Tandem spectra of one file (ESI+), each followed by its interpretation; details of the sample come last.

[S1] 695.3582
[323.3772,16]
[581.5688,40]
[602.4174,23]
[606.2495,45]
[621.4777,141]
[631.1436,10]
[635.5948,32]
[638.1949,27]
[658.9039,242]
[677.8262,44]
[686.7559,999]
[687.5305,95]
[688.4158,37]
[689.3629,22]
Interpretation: Ion formula probably C35H57N2O8P2+. Another ion of the same compound would help confirm this. Much of the strong signal is not assigned to this ion. RT 476 s.

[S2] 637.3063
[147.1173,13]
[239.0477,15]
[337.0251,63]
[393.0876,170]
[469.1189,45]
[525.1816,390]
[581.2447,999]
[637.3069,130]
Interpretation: Ion formula probably C33H51O8P2+. Another ion of the same compound would help confirm this. RT 482 s.
Fragment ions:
  637.3069 = C33H51O8P2+ (precursor)
  581.2447 = C29H43O8P2+ (loss of C4H8)
  525.1816 = C25H35O8P2+ (loss of C8H16)
  469.1189 = C21H27O8P2+ (loss of C12H24)
  393.0876 = C15H23O8P2+

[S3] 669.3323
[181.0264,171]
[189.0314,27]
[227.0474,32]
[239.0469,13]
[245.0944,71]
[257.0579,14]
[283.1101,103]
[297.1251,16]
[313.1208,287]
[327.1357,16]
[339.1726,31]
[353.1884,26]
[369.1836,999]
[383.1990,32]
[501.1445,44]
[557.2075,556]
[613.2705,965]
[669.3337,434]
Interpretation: Losses from the precursor: C4H8 to 613.2705. Candidate ion formulas, none certain: C34H55O9P2+ (100% of fragment height); C41H46N2NaO5+ (100% of fragment height). RT 492 s.

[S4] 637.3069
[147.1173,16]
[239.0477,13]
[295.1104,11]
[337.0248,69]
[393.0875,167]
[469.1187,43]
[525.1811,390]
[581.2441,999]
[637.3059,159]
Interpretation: Losses from the precursor: C4H8 to 581.2441. Candidate ion formulas, none certain: C29H49O15+ (92% of fragment height). Top candidate: [M+H]+ of C29H48O15. If C29H49O15+: main product ions: 581.2441 C25H41O15+, 525.1811 C21H33O15+, 469.1187 C17H25O15+, 393.0875 C11H21O15+, 337.0248 C7H13O15+. RT 503 s.

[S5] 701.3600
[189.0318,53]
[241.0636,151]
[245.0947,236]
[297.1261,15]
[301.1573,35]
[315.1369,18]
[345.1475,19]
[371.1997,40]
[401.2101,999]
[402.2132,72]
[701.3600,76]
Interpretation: Ion formula probably C35H59O10P2+. RT 505 s.
Fragment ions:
  701.3600 = C35H59O10P2+ (precursor)
  401.2101 = C20H34O6P+
  245.0947 = C11H18O4P+
  241.0636 = C11H14O4P+
  189.0318 = C7H10O4P+

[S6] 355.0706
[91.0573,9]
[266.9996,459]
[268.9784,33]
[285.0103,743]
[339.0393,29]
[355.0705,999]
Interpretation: Reads as siloxane background ion. RT 512 s.

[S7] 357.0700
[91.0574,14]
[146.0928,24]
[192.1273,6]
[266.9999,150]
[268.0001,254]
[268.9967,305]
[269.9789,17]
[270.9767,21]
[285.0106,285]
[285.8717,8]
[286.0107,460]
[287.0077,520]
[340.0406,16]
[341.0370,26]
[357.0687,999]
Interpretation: Candidate ion formulas, none certain: C15H12F3N2O5+ (63% of fragment height). Top candidate: [M+H]+ of C15H11F3N2O5. RT 515 s.

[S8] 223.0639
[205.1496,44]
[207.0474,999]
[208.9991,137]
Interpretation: Reads as siloxane background ion. This scan alone may not settle the call. RT 518 s.

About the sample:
Organism: Homo sapiens
Instrument: LTQ Velos ETD
Preparation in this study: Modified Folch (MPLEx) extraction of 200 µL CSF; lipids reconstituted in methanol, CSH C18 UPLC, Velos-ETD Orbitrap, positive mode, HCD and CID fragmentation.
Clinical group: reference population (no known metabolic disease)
Method: lipidomics LC-MS/MS positive mode
Material: cerebrospinal fluid
Dataset: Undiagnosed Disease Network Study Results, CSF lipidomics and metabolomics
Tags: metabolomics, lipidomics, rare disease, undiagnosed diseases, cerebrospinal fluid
